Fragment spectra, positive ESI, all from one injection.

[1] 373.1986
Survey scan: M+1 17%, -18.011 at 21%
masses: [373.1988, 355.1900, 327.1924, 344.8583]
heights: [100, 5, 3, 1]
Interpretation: Ion formula C20H30NaO5+; adduct and structure open. Eluted at 725 s. CE 32.

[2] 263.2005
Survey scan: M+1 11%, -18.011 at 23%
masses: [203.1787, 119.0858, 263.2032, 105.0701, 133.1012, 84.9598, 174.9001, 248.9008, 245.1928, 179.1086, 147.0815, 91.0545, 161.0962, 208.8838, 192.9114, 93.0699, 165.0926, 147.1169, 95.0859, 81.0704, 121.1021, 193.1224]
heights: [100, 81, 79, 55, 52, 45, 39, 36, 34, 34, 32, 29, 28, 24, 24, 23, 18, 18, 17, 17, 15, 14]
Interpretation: Losses from the precursor: C2H4O2 to 203.1787. Low-mass fragments fit 147.1169 C11H15+, 133.1012 C10H13+, 119.0858 C9H11+, 105.0701 C8H9+, 95.0859 C7H11+, 93.0699 C7H9+, 91.0545 C7H7+, 81.0704 C6H9+. Eluted at 725 s. CE 32.

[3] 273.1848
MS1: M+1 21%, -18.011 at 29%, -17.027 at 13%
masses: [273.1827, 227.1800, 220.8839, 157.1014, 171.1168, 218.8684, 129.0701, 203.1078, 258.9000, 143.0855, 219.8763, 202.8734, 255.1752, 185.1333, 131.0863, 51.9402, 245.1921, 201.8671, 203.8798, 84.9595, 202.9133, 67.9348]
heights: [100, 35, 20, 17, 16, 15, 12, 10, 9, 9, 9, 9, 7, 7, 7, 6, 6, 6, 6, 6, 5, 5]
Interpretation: Losses from the precursor: H2O to 255.1752, CH2O2 to 227.1800. Low-mass fragments fit 171.1168 C13H15+, 157.1014 C12H13+, 143.0855 C11H11+, 129.0701 C10H9+. Eluted at 725 s. CE 32.

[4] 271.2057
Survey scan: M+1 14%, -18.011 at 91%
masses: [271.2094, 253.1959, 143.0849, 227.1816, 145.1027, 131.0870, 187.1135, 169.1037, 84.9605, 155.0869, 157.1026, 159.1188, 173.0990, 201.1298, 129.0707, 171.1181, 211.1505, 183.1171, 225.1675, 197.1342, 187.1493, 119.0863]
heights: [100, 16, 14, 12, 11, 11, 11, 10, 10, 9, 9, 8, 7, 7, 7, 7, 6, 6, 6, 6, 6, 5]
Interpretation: Losses from the precursor: H2O to 253.1959. Eluted at 724 s. CE 32.

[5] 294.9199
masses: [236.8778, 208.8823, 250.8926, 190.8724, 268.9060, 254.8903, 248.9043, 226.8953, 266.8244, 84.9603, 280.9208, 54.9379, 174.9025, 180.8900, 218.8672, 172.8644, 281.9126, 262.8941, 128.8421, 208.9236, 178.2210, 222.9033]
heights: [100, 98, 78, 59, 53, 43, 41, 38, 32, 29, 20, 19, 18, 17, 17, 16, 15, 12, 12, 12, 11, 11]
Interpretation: Reads as inorganic or metal-containing ion. The spectrum may be mixed. Eluted at 724 s. CE 32.

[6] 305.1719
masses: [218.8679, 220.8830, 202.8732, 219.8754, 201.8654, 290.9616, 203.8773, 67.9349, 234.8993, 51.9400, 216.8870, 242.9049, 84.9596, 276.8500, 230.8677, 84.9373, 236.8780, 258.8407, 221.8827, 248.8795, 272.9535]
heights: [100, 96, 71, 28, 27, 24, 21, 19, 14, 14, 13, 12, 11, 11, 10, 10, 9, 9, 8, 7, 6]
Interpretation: Ion formula probably C16H26NaO4+. This ion alone may not settle the call. Much of the strong signal is not assigned to this ion. The spectrum may be mixed. Eluted at 724 s. CE 32.

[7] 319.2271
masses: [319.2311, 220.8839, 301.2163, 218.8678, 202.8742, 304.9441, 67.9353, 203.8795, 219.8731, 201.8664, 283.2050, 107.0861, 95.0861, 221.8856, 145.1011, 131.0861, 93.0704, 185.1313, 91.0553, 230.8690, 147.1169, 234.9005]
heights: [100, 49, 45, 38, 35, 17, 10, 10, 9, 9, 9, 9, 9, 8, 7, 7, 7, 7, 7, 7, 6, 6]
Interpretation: Losses from the precursor: H2O to 301.2163. Low-mass fragments fit 147.1169 C11H15+, 145.1011 C11H13+, 131.0861 C10H11+, 107.0861 C8H11+, 95.0861 C7H11+, 93.0704 C7H9+. The spectrum may be mixed. Eluted at 724 s. CE 32.

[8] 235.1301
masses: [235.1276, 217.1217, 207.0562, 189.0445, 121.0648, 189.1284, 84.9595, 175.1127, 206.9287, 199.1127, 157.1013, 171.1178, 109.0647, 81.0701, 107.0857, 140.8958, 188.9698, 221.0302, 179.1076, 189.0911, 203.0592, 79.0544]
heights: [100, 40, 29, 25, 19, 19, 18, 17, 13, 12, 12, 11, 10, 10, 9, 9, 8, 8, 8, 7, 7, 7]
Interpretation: Low-mass fragments fit 109.0647 C7H9O+, 107.0857 C8H11+, 81.0701 C6H9+, 79.0544 C6H7+. The spectrum may be mixed. Eluted at 724 s. CE 32.

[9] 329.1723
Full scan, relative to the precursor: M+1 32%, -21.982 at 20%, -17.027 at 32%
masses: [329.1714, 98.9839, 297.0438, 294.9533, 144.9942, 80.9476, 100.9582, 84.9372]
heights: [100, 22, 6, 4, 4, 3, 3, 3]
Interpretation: Ion formula probably C18H26NaO4+. A better scan would help confirm this. Eluted at 725 s. CE 32.

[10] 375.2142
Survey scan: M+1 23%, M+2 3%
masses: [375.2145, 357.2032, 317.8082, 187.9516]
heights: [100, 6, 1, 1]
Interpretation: [M+Na]+ of C20H32O5; a weak lead is Prostaglandin E2, CCCCCC(O)C=CC1C(O)CC(=O)C1CC=CCCCC(=O)O or something close to it. Eluted at 725 s. CE 32.
Peaks: 375.2145 C20H32NaO5+ precursor; 357.2032 C20H30NaO4+ (H2O lost)
Structure candidates for C20H32O5 [M+Na]+, most likely first: Prostaglandin E2, CCCCCC(O)C=CC1C(O)CC(=O)C1CC=CCCCC(=O)O: 0.41; PGI2, CCCCCC(O)C=CC1C(O)CC2OC(=CCCCC(=O)O)CC21: 0.20; PGD2 (LMFA03010004), CCCCCC(O)C=CC1C(=O)CC(O)C1CC=CCCCC(=O)O: 0.08; CCCCCC1C(=O)CC(O)C1C=CC(O)CC=CCCCC(=O)O: 0.05; Prostaglandin H2, CCCCCC(O)C=CC1C2CC(OO2)C1CC=CCCCC(=O)O: 0.05; other: 0.21

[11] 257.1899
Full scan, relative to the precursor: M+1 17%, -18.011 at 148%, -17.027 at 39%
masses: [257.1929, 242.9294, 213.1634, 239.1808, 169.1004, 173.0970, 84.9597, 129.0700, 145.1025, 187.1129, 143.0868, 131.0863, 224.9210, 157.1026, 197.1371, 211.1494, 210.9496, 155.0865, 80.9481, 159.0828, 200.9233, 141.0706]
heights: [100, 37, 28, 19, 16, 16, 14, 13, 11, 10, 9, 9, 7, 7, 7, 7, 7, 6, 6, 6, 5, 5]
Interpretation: Low-mass fragments fit 129.0700 C10H9+. Eluted at 724 s. CE 32.

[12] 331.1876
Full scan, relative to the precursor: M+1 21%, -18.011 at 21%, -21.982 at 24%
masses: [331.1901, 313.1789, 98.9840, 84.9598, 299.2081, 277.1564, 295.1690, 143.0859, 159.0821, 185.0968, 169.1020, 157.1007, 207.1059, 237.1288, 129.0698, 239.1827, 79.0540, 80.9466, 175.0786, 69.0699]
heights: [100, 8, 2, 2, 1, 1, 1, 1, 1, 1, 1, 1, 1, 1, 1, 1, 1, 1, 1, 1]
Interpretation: Ion formula probably C18H28NaO4+. Eluted at 725 s. CE 32.

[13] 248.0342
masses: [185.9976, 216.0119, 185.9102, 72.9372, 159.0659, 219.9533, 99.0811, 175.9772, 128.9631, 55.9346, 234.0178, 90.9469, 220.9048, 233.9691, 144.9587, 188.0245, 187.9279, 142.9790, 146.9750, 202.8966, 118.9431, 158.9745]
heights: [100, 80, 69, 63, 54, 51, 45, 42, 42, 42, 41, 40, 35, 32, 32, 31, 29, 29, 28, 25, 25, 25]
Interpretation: Reads as inorganic or metal-containing ion. The spectrum may be mixed. Eluted at 724 s. CE 32.

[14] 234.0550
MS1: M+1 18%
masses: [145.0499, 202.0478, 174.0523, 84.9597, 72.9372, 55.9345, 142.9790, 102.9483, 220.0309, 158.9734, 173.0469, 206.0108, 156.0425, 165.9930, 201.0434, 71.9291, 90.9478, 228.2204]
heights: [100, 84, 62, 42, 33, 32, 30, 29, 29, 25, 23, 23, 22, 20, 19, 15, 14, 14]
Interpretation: Losses from the precursor: C5H8 to 165.9930. Low-mass fragments fit 145.0499 C6H9O4+. Eluted at 724 s. CE 32.

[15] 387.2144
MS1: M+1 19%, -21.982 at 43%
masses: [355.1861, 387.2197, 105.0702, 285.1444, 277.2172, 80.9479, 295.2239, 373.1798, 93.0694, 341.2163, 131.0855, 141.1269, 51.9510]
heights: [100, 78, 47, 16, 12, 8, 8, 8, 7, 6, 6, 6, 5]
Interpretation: Low-mass fragments fit 131.0855 C10H11+, 105.0702 C8H9+, 93.0694 C7H9+. Eluted at 724 s. CE 32.

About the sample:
Instrument: Thermo Q Exactive HF-X Orbitrap
Run type: pooled QC
Sample: chromatography: Reversed phase; Acquity UPLC HSS T3 C18 (100 x 2.1mm, 1.8um); material: Seminal plasma
Study: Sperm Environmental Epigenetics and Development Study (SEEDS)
